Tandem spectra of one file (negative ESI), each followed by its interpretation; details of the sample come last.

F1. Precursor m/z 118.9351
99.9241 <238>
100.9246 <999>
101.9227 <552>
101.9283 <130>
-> Likely inorganic or metal-containing ion. This scan alone may not settle the call. The spectrum may be mixed. Retention time: 11.0 min. CE 21.5.

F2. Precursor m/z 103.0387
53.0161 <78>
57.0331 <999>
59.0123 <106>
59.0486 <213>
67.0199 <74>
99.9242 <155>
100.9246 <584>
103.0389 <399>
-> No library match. No formula scored well. Neutral losses: CH2O2 to 57.0331. The spectrum may be mixed. Retention time: 11.1 min. CE 21.5.

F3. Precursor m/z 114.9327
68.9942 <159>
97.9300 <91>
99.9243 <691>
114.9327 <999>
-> Likely inorganic or metal-containing ion. This scan alone may not settle the call. Retention time: 11.1 min. CE 21.5.

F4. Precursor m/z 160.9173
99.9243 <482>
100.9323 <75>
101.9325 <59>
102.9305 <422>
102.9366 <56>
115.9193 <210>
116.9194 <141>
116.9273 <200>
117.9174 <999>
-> Likely inorganic or metal-containing ion. The spectrum may be mixed. Retention time: 11.1 min. CE 21.5.

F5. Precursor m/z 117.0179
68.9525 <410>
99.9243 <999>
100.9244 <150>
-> Likely inorganic or metal-containing ion. The spectrum may be mixed. Retention time: 11.1 min. CE 21.5.

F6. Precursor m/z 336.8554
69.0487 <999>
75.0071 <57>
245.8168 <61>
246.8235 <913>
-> Likely inorganic or metal-containing ion. This scan alone may not settle the call. Retention time: 11.1 min. CE 21.5.

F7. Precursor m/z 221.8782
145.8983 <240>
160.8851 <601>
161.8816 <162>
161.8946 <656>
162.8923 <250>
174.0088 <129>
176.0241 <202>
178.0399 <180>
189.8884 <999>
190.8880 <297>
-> Likely inorganic or metal-containing ion. Retention time: 11.1 min. CE 21.5.

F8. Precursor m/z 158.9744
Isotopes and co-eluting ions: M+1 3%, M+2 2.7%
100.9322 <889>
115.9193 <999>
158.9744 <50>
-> Likely inorganic or metal-containing ion. Retention time: 11.1 min. CE 21.5.

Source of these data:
Species: Solanum lycopersicum
MS platform: Thermo Q Exactive Plus Orbitrap
Preparation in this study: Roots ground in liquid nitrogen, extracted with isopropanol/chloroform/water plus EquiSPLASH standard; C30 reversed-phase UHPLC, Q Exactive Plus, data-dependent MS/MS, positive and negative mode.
Strain: Moneymaker
Extract: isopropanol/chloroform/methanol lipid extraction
Treatment: hypoxia (48 h waterlogging)
Material: roots
Method: C30 reversed phase, negative mode
Data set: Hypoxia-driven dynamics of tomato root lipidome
